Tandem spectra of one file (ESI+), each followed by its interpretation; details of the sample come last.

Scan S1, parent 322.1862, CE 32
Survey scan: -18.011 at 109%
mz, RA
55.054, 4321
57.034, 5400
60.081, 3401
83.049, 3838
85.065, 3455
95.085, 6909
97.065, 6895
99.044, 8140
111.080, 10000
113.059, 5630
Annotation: Best ion formula, uncertain: C14H28NO7+. (p = 0.90). Retention time: 724 s.
Peaks:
  55.054 C4H7+
  57.034 C3H5O+
  83.049 C5H7O+
  85.065 C5H9O+
  95.085 C7H11+
  97.065 C6H9O+
  99.044 C5H7O2+
  111.080 C7H11O+
  113.059 C6H9O2+

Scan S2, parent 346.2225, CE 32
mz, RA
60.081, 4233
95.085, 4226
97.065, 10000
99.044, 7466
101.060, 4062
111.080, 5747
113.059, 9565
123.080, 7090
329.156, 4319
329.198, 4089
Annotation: Tentative formulas, best first: C17H32NO6+ 0.91. Assuming C17H32NO6+: fragment formulas: 113.059 C6H9O2+, 111.080 C7H11O+, 101.060 C5H9O2+, 99.044 C5H7O2+, 97.065 C6H9O+, 95.085 C7H11+. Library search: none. The spectrum may be mixed. Retention time: 730 s.

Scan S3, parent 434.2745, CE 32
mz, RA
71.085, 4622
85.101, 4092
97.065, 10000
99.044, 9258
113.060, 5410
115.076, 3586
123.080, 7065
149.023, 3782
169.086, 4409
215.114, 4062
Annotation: Best ion formula, uncertain: C21H40NO8+. (p = 0.89) The spectrum may be mixed. Retention time: 765 s.
Peaks:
  71.085 C5H11+
  85.101 C6H13+
  97.065 C6H9O+
  99.044 C5H7O2+
  113.060 C6H9O2+
  115.076 C6H11O2+
  149.023 C8H5O3+
  169.086 C9H13O3+

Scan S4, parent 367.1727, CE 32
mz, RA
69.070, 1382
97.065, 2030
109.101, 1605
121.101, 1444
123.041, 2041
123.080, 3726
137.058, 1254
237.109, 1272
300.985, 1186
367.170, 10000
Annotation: Ion C17H28NaO7+, likely [M+Na]+ of C17H28O7; structure open. Another ion of the same compound would help confirm this. (p = 0.75) The spectrum may be mixed. Retention time: 800 s.
Peaks:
  69.070 C5H9+
  97.065 C6H9O+
  109.101 C8H13+
  123.041 C5H8NaO2+
  137.058 C6H10NaO2+
  237.109 C11H18NaO4+
  367.170 C17H28NaO7+ (precursor)

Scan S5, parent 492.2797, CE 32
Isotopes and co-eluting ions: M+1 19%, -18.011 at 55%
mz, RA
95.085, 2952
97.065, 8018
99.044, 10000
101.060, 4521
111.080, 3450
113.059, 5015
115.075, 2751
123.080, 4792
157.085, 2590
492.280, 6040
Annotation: Best ion formula, uncertain: C23H42NO10+. A better scan would help confirm this. (p = 0.89). Retention time: 801 s.
Peaks:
  95.085 C7H11+
  97.065 C6H9O+
  99.044 C5H7O2+
  101.060 C5H9O2+
  111.080 C7H11O+
  113.059 C6H9O2+
  115.075 C6H11O2+
  157.085 C8H13O3+
  492.280 C23H42NO10+ (precursor)

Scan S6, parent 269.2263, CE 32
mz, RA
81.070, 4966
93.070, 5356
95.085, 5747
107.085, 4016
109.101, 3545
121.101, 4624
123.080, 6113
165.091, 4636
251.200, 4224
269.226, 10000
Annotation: Best ion formula, uncertain: C20H29+. (p = 0.66) The spectrum may be mixed. Retention time: 803 s.
Possible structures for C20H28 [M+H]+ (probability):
  Anhydrovitamin A, C=CC(C)=CC=CC(C)=CC=C1C(C)=CCCC1(C)C: 0.10
  something else: 0.90
Peaks:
  81.070 C6H9+
  93.070 C7H9+
  95.085 C7H11+
  107.085 C8H11+
  109.101 C8H13+
  269.226 C20H29+ (precursor)

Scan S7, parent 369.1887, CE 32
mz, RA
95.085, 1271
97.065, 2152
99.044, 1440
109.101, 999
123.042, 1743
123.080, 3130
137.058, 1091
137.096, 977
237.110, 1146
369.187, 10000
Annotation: Low-mass fragments fit 109.101 C8H13+, 95.085 C7H11+. Tentative formulas, best first: C17H30NaO7+ 0.18. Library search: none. The spectrum may be mixed. Retention time: 822 s.

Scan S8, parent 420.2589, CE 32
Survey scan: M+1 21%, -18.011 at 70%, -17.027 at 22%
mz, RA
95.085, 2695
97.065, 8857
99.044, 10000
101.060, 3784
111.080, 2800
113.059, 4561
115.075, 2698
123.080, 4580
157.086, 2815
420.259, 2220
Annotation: Ion C20H38NO8+, likely [M+NH4]+ of C20H34O8; structure open. (p = 0.83). Retention time: 849 s.
Peaks:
  95.085 C7H11+
  97.065 C6H9O+
  99.044 C5H7O2+
  101.060 C5H9O2+
  111.080 C7H11O+
  113.059 C6H9O2+
  115.075 C6H11O2+
  157.086 C8H13O3+
  420.259 C20H38NO8+ (precursor)

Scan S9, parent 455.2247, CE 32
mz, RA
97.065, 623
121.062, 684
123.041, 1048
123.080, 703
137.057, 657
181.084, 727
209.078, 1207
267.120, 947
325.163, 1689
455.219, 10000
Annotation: Tentative formulas, best first: C21H36NaO9+ 0.21. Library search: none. The spectrum may be mixed. Retention time: 854 s.

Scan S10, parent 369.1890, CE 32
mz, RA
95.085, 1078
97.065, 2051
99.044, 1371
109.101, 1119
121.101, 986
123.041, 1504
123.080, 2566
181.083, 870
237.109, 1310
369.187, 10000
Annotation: Low-mass fragments fit 109.101 C8H13+, 95.085 C7H11+. Tentative formulas, best first: C17H30NaO7+ 0.46. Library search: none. The spectrum may be mixed. Retention time: 860 s.

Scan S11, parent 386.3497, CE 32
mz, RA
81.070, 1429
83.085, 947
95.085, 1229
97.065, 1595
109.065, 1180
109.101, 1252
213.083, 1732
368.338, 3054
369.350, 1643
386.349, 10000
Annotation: Neutral losses: H2O to 368.338. Low-mass fragments fit 109.101 C8H13+, 95.085 C7H11+, 83.085 C6H11+, 81.070 C6H9+. Formula: undetermined. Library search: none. The spectrum may be mixed. Retention time: 899 s.

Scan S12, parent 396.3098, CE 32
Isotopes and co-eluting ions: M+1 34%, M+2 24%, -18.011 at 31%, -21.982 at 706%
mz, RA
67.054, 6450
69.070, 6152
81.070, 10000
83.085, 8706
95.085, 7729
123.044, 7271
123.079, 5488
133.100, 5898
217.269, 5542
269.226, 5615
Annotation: Best ion formula, uncertain: C23H42NO4+. (p = 0.83). Retention time: 900 s.
Peaks:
  67.054 C5H7+
  69.070 C5H9+
  81.070 C6H9+
  83.085 C6H11+
  95.085 C7H11+
  123.044 C7H7O2+
  133.100 C10H13+
  269.226 C20H29+

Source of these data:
Organism: Mus musculus
Acquired on: Thermo Q Exactive HF hybrid Orbitrap
Run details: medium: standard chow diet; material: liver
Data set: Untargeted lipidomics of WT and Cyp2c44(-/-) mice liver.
